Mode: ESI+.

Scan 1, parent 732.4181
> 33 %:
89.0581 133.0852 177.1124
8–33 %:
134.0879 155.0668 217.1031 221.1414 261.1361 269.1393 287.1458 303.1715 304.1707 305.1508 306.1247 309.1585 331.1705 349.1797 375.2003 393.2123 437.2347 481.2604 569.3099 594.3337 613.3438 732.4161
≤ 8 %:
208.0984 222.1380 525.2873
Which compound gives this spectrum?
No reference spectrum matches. No formula scored well. Low-mass fragments fit 89.0581 C4H9O2+. tR 242 s.

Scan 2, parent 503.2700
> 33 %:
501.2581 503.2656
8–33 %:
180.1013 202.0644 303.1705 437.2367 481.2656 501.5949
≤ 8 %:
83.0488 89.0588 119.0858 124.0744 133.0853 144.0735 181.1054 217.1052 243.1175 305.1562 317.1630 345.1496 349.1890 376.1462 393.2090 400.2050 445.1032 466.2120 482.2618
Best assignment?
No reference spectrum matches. No formula scored well. Low-mass fragments fit 119.0858 C9H11+, 89.0588 C4H9O2+. tR 242 s.

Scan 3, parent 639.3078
> 33 %:
345.1432 [C18H21N2O5+]
8–33 %:
180.1023 346.1474 470.2260 [C25H32N3O6+]
≤ 8 %:
70.0652 136.0760 [C8H10NO+] 229.1592 301.1507 303.1719 333.1399 343.1599 347.1497 348.1508 360.1566 471.2371 511.2112 512.2206 514.2180 515.2126 516.2807 602.0123 636.2789 639.3012 [C33H43N4O9+ (precursor)]
What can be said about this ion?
C33H43N4O9+; most likely C33H42N4O9 as [M+H]+. No structure assigned. tR 243 s.

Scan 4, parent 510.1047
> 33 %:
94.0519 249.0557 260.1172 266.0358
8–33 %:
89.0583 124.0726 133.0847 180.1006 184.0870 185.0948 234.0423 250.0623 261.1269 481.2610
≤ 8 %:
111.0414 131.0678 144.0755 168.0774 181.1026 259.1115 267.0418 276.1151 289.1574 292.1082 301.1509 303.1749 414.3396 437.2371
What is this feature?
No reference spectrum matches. No formula scored well. Low-mass fragments fit 144.0755 C5H10N3O2+, 89.0583 C4H9O2+. tR 245 s.

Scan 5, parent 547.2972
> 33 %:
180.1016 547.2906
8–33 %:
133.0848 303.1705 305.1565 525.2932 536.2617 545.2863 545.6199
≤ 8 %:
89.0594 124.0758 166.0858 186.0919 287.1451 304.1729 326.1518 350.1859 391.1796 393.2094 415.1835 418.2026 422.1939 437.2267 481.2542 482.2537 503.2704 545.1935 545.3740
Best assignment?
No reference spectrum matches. No formula scored well. Low-mass fragments fit 124.0758 C7H10NO+, 89.0594 C4H9O2+. tR 245 s.

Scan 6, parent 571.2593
> 33 %:
317.1136
8–33 %:
130.0636 [C9H8N+] 299.1024 [C16H15N2O4+] 318.1154
≤ 8 %:
131.0680 138.0909 180.1002 [C10H14NO2+] 300.1033 301.1515 305.1134 393.2125 437.2325 442.1983 481.2577 547.2947
What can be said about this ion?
C32H35N4O6+; most likely C32H34N4O6 as [M+H]+. No structure assigned. tR 247 s.

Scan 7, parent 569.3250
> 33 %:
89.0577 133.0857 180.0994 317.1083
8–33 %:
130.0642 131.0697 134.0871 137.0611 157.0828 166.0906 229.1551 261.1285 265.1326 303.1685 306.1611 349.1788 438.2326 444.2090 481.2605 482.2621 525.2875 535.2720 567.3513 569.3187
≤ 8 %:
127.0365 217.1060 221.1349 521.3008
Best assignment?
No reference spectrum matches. No formula scored well. Low-mass fragments fit 133.0857 C6H13O3+, 130.0642 C9H8N+. tR 251 s.

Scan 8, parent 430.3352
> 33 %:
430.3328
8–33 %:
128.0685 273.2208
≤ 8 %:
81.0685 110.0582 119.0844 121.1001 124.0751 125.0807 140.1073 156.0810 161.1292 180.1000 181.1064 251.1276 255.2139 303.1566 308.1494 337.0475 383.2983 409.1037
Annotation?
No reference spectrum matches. No formula scored well. Low-mass fragments fit 125.0807 C5H9N4+, 121.1001 C9H13+, 119.0844 C9H11+. tR 252 s.

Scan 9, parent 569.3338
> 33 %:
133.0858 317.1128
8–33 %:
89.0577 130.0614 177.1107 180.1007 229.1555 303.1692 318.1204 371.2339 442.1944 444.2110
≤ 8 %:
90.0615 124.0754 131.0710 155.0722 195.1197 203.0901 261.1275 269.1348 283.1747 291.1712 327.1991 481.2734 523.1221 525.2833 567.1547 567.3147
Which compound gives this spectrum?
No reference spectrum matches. No formula scored well. Low-mass fragments fit 133.0858 C6H13O3+, 124.0754 C7H10NO+. tR 252 s.

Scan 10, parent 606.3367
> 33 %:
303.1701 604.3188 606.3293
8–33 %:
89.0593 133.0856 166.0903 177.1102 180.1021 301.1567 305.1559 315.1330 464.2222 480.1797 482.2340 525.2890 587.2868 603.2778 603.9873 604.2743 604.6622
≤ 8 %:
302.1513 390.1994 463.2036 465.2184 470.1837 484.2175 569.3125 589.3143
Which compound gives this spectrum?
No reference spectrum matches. No formula scored well. Low-mass fragments fit 133.0856 C6H13O3+, 89.0593 C4H9O2+. tR 253 s.

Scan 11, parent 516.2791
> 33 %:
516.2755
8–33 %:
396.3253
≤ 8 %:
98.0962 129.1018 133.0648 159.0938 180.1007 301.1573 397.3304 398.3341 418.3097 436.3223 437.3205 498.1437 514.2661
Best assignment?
Best ion formula, uncertain: C27H43NNaO5S+. Another ion of the same compound would help confirm this. tR 254 s.

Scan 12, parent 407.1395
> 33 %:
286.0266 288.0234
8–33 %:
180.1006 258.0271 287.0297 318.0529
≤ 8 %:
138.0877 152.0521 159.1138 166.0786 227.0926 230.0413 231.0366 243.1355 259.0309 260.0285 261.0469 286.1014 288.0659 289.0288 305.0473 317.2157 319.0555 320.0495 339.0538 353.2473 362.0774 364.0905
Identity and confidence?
Likely Amlodipine metabolite M9, CCOC(=O)c1c(COCCN)nc(C)c(C(=O)OC)c1-c1ccccc1Cl (C20H23ClN2O5, [M+H]+). Some main peaks are unassigned, so the spectrum may be mixed. tR 254 s.

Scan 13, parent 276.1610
> 33 %:
123.0432 [C7H7O2+] 138.0903 [C8H12NO+]
8–33 %:
122.0581 124.0443 201.1005 229.0963 257.0908 258.0960
≤ 8 %:
77.0382 82.0636 84.9584 93.0559 94.0642 [C6H8N+] 103.0527 [C8H7+] 105.0413 108.0790 139.0952 149.0574 152.1069 [C9H14NO+] 154.1257 157.0824 158.0826 186.0949 201.0657 202.1028 213.1069 214.0788 215.0795
Which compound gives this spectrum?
C16H22NO3+; most likely C16H21NO3 as [M+H]+. No structure assigned. This scan alone may not settle the call. tR 255 s.
Ranked candidates for C16H21NO3 [M+H]+: O=C(C=CCCc1ccc(O)c(O)c1)N1CCCCC1 (in silico), p=0.16; none of these, p=0.84

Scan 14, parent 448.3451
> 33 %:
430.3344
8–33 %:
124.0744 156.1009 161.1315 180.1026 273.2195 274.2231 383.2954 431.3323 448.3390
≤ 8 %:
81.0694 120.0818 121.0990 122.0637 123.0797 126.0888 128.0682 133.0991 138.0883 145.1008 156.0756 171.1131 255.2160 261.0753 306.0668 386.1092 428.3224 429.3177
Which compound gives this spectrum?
Composition C27H46NO4+; not identified further. This scan alone may not settle the call. tR 255 s.

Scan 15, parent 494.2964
> 33 %:
396.3253 [C27H42NO+ loss of H2O4S] 414.3360 [C27H44NO2+ loss of SO3]
8–33 %:
180.1039 [C7H18NO2S+] 323.1342 367.1250 397.3257 415.3402 492.2073 494.2924 [C27H44NO5S+ (precursor)]
≤ 8 %:
107.0822 120.0827 121.0940 124.0752 [C7H10NO+] 138.0921 148.0724 181.1055 184.0745 304.1241 309.1260 345.1448 353.1732 368.1323 369.0857 393.2105 398.3394 429.2354 451.2357 452.2083
Best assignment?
Best ion formula, uncertain: C27H44NO5S+. tR 256 s.

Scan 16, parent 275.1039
> 33 %:
115.0533 [C9H7+] 123.0430 [C7H7O2+] 133.0648 [C9H9O+] 143.0490 [C10H7O+] 147.0438 [C9H7O2+] 189.0538 [C11H9O3+ loss of C3H6N2O] 257.0914 [C14H13N2O3+ loss of H2O]
8–33 %:
91.0532 [C7H7+] 105.0686 [C8H9+] 110.0595 [C6H8NO+] 119.0456 122.0587 [C7H8NO+] 134.0683 151.0981 152.1054 161.0593 [C10H9O2+] 171.0424 [C11H7O2+] 172.0471 190.0581 201.1008 [C12H13N2O+ loss of C2H2O3] 229.0973 [C13H13N2O2+ loss of CH2O2]
≤ 8 %:
94.0642 [C6H8N+] 116.0567 120.0465 158.0948 [C11H12N+] 162.0635 186.0893 [C12H12NO+ loss of C2H3NO3] 213.1014 [C13H13N2O+ loss of CH2O3]
Annotation?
C14H15N2O4+; most likely C14H14N2O4 as [M+H]+. No structure assigned. This scan alone may not settle the call. tR 259 s.

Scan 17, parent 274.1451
> 33 %:
115.0532 [C9H7+] 123.0433 [C7H7O2+] 143.0481 [C10H7O+] 147.0430 [C9H7O2+] 161.0585 [C10H9O2+] 189.0537 [C11H9O3+ loss of C5H11N]
8–33 %:
91.0534 [C7H7+] 105.0689 [C8H9+] 116.0560 119.0477 [C8H7O+] 133.0627 151.0973 [C9H13NO+•] 171.0450 190.0565
≤ 8 %:
69.0695 86.0950 [C5H12N+] 105.0317 [C7H5O+] 122.0984 124.0467 134.0668 134.0963 [C9H12N+] 144.0549 148.0455 152.1058 [C9H14NO+] 160.0527 162.0628 172.0473 274.1438 [C16H20NO3+ (precursor)]
Annotation?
[M+H]+ of C16H19NO3; best candidate, uncertain: O=C(C=CC=Cc1ccc(O)c(O)c1)N1CCCCC1. tR 262 s.
Ranked candidates for C16H19NO3 [M+H]+: O=C(C=CC=Cc1ccc(O)c(O)c1)N1CCCCC1, p=0.64; O=C(C=CC=Cc1cccc(O)c1O)N1CCCCC1 (in silico), p=0.03; none of these, p=0.33

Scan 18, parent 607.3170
> 33 %:
180.1012 [C10H14NO2+] 303.1694 [C17H23N2O3+]
8–33 %:
124.0737 301.1548 357.1852 [C25H25O2+] 485.1450
≤ 8 %:
166.0891 181.1040 195.0861 227.1088 287.1290 289.1501 302.1599 304.1691 [C21H22NO+] 305.1478 317.1066 317.1529 329.1510 347.1559 348.1574 358.1826 387.1243 454.7266 464.1831 482.2248 484.2444 486.1557 586.2318
Annotation?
C33H43N4O7+; most likely C33H42N4O7 as [M+H]+. No structure assigned. Likely class: Tetrapyrroles and derivatives. tR 265 s.

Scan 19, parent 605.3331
> 33 %:
180.1006 [C10H14NO2+] 301.1552 303.1689 [C17H23N2O3+] 357.1831 [C25H25O2+] 603.2424
8–33 %:
181.1036 182.0815 [C12H10N2+•] 299.1364 [C17H19N2O3+] 300.1397 304.1730 358.1835 [C15H26N4O6+•] 482.2289 484.2397 [C26H34N3O6+] 485.1479 585.2347 586.2394 605.3361 [C34H45N4O6+ (precursor)]
≤ 8 %:
122.0600 [C7H8NO+] 124.0765 126.0917 [C7H12NO+] 239.0686 [C15H11O3+] 302.1529 [C21H20NO+] 344.1703 480.2541 481.2480 [C31H33N2O3+] 483.2339 485.2460 557.2369
Identity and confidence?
Best ion formula, uncertain: C34H45N4O6+. This scan alone may not settle the call. tR 267 s.

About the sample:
Species: Homo sapiens
MS platform: maXis
Preparation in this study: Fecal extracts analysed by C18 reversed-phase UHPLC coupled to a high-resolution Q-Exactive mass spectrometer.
This injection: clinical group: ulcerative colitis; material: feces
Study: IBD Severity Part 2 Human Samples
